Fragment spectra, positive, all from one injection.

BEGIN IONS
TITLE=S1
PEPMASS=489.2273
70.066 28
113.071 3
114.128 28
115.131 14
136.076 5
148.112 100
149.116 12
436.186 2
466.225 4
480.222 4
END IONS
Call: By mass alone: 148.112 C10H14N+, 114.128 C7H16N+, 70.066 C4H8N+. Possible markers: 70.066 (proline immonium). No formula scored well. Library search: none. Observed at 301 s.

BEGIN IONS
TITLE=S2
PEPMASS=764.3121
137.060 11 C8H9O2+
151.039 50 C8H7O3+
167.070 7 C9H11O3+
181.050 13 C9H9O4+
191.070 100 C11H11O3+
263.092 30 C14H15O5+
355.116 20
369.132 9
387.143 99 C21H23O7+
517.184 7
END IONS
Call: [M+NH4]+ of C37H46O16; a weak lead is COc1cc(C2OC(c3cc(OC)c(OC(CO)C(O)c4ccc(OC5OC(CO)C(O)C(O)C5O)c(OC)c4)c(OC)c3)C3COCC23)ccc1O or something close to it. Confidence 0.52. Observed at 299 s.

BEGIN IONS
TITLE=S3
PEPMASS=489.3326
70.066 29 C4H8N+
113.071 4
114.128 11 C7H16N+
115.131 6
136.076 5 C8H10NO+
148.112 100 C10H14N+
149.116 15
457.219 3
466.225 5
480.222 4
END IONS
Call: Tentative composition C28H45N2O5+. Confidence 0.58. Observed at 302 s.

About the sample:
Source: Zamia pumila
Acquired on: Orbitrap Fusion
Material: leaf
Setting: botanical garden, adult live plants
Data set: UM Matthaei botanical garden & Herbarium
